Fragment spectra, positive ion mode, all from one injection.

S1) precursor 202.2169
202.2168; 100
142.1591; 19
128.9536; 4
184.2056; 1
Ion C12H28NO+, likely [M+H]+ of C12H27NO; structure open. Confidence 0.87. Observed at 14.4 min.
Peak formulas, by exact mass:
- 142.1591 C9H20N+ (C3H8O lost)
- 184.2056 C12H26N+ (H2O lost)
- 202.2168 precursor

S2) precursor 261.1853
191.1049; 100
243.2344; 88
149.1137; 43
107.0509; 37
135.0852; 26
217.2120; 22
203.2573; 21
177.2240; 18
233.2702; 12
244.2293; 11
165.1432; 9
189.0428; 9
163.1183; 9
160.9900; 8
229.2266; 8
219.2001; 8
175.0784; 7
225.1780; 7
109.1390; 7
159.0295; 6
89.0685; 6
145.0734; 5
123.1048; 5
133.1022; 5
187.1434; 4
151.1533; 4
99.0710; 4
Ion formula C17H25O2+; adduct and structure open. A better scan would help confirm this. Much of the strong signal is not assigned to this ion. Observed at 18.0 min.

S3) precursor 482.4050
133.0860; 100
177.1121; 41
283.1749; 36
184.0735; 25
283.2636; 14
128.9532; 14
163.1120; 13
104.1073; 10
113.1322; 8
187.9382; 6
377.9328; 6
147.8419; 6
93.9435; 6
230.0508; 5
Ion formula probably C25H56NO7+. This spectrum alone may not be enough to confirm it. Confidence 0.72. Observed at 18.4 min.
Possible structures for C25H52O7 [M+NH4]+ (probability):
- 18% CCCCCCCCCCCCCOCCOCCOCCOCCOCCOCCO
- 3% CCCCCCCCCCCC(C)OCCOCCOCCOCCOCCOCCO (in silico)
- 79% not listed
Peak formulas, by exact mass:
- 113.1322 C8H17+
- 163.1120 C11H15O+
- 283.1749 C12H27O7+

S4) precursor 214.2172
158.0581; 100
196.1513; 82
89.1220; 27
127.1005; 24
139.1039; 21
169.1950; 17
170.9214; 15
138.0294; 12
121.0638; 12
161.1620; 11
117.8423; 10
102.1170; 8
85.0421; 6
Losses from the precursor: CH3NO to 169.1950. By mass alone: 169.1950 C12H25+. No confident formula. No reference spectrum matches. Observed at 15.2 min.

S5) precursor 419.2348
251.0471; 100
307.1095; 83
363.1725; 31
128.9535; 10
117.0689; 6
[M+H]+ of C24H35O4P; a weak lead is CC(C)(C)c1ccc(OP(=O)(O)Oc2ccccc2C(C)(C)C)c(C(C)(C)C)c1 or something close to it. Likely class: Organic phosphoric acids and derivatives. Confidence 0.50. Observed at 17.1 min.
Possible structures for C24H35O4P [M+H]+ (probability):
- 11% CC(C)(C)c1ccc(OP(=O)(O)Oc2ccccc2C(C)(C)C)c(C(C)(C)C)c1
- 5% CC(C)(C)c1ccc(OP(=O)(O)Oc2ccc(C(C)(C)C)cc2C(C)(C)C)cc1 (in silico)
- 84% not listed
Peak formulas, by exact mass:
- 117.0689 C9H9+
- 251.0471 C12H12O4P+
- 307.1095 C16H20O4P+
- 363.1725 C20H28O4P+ (C4H8 lost)

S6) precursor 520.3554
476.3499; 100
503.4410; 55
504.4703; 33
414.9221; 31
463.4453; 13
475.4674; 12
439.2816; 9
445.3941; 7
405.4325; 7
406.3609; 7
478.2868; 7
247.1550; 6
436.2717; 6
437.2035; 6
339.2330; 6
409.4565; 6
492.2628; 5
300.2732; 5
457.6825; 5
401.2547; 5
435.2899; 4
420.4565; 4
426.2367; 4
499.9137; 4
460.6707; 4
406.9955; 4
Ion formula probably C30H51NO4P+. A better scan would help confirm this. Much of the strong signal is not assigned to this ion. Observed at 19.5 min.

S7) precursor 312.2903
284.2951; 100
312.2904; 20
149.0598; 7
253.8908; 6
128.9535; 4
Ion C19H38NO2+, likely [M+H]+ of C19H37NO2; structure open. Confidence 0.71. Observed at 18.0 min.
Possible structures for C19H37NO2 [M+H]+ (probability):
- 11% N-formyloctadecanamide, CCCCCCCCCCCCCCCCCC(=O)NC=O
- 89% not listed
Peak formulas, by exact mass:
- 284.2951 C18H38NO+ (CO lost)
- 312.2904 precursor

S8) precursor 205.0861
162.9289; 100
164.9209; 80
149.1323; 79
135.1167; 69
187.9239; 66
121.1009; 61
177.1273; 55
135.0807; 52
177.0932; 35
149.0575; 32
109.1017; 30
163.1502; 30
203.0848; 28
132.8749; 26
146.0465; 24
Ion formula probably C12H13O3+. This spectrum alone may not be enough to confirm it. Observed at 20.6 min.

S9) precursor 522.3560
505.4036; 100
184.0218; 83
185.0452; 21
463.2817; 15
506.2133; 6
Ion formula C26H53NO7P+; adduct and structure open. A better scan would help confirm this. Much of the strong signal is not assigned to this ion. Observed at 20.3 min.

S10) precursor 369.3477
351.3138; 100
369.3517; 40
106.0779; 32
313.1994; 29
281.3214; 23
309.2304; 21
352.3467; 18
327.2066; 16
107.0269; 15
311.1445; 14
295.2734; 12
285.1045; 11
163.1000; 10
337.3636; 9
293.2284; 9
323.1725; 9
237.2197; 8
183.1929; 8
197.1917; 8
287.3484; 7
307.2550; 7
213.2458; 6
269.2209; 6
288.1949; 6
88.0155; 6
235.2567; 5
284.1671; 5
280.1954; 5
Ion formula probably C22H45N2O2+. Another ion of the same compound would help confirm this. Confidence 0.81. Observed at 19.2 min.
Peak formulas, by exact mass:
- 106.0779 C8H10+•
- 269.2209 C15H29N2O2+
- 281.3214 C20H41+ (C2H4N2O2 lost)
- 295.2734 C18H35N2O+ (C4H10O lost)
- 369.3517 precursor

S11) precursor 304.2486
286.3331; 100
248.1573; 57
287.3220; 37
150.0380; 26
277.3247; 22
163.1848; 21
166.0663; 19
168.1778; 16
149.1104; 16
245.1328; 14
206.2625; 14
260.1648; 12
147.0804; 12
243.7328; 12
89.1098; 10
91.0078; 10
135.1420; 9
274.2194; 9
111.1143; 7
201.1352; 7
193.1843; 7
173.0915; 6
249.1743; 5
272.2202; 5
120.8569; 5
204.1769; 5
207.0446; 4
Ion formula probably C16H34NO4+. A better scan would help confirm this. Much of the strong signal is not assigned to this ion. Observed at 18.3 min.

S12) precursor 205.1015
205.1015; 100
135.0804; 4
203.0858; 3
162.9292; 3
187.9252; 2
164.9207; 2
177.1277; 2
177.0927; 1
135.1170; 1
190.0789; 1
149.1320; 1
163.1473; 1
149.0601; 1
No confident formula. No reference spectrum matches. Observed at 15.8 min.

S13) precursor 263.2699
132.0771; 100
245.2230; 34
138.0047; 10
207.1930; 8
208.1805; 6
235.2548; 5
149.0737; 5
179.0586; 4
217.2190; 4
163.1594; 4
Ion formula probably C14H35N2O2+. A better scan would help confirm this. Much of the strong signal is not assigned to this ion. Observed at 14.4 min.

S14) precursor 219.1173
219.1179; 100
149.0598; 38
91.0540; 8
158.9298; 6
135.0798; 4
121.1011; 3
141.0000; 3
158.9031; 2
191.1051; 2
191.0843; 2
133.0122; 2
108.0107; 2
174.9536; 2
No confident formula. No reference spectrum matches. Observed at 16.7 min.

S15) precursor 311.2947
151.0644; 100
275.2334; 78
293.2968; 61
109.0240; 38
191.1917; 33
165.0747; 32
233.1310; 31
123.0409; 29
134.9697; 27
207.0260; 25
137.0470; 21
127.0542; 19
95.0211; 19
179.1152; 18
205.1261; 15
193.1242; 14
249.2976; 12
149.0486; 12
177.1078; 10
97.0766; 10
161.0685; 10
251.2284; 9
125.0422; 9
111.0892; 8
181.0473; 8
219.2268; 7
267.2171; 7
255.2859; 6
Ion formula C20H39O2+; adduct and structure open. A better scan would help confirm this. Much of the strong signal is not assigned to this ion. Observed at 19.6 min.

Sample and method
Species: Homo sapiens
Mass spectrometer: LTQ Orbitrap Velos
Material: primary lung fibroblasts
Treatment: mock infection (no virus)
Time: 12 h
Method: lipidomics LC-MS/MS, positive mode, HSS T3, LTQ Orbitrap Velos
Study: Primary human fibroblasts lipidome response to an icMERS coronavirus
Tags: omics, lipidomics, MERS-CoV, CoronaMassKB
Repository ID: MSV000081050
